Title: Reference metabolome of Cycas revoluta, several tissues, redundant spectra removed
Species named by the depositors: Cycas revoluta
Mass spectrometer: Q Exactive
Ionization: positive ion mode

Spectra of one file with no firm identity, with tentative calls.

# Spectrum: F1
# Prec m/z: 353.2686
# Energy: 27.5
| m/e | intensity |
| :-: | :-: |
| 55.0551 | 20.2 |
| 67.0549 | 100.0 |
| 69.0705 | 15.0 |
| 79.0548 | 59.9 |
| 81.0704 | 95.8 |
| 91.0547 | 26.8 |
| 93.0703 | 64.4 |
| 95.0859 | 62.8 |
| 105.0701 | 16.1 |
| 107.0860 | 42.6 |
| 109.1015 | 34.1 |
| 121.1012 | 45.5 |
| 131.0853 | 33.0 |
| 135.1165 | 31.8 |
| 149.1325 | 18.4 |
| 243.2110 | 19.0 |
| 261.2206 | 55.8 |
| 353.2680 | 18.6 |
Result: A weak lead: MG 18:3, C21H36O4, [M+H]+. Confidence 0.57.
Assigned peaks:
  55.0551 C4H7+
  67.0549 C5H7+
  69.0705 C5H9+
  79.0548 C6H7+
  81.0704 C6H9+
  91.0547 C7H7+
  93.0703 C7H9+
  95.0859 C7H11+
  105.0701 C8H9+
  107.0860 C8H11+
  109.1015 C8H13+
  121.1012 C9H13+
  131.0853 C10H11+
  135.1165 C10H15+
  149.1325 C11H17+
  243.2110 C18H27+
  261.2206 C18H29O+
  353.2680 C21H37O4+ precursor

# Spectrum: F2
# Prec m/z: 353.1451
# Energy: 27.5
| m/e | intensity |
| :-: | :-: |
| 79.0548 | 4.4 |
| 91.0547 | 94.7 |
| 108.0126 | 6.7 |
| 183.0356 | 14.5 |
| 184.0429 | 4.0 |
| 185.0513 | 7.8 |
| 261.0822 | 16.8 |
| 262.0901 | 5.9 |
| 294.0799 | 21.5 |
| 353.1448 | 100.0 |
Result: [M]+ of C25H22P: Benzyltriphenylphosphonium, c1ccc(C[P+](c2ccccc2)(c2ccccc2)c2ccccc2)cc1.

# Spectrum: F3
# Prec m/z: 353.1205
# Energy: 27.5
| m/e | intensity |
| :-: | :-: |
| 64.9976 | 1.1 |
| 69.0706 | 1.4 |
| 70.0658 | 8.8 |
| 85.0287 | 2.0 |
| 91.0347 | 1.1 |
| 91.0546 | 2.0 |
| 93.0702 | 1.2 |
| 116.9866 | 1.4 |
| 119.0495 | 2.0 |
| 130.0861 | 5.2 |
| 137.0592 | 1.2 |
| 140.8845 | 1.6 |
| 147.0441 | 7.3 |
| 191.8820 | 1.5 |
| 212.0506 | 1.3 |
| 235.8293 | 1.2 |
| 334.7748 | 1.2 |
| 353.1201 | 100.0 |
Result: Small ions: 130.0861 C6H12NO2+, 93.0702 C7H9+, 91.0546 C7H7+, 85.0287 C4H5O2+, 70.0658 C4H8N+. Possible markers: 91.0546 (benzyl or tropylium), 70.0658 (proline immonium). No confident formula. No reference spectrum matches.
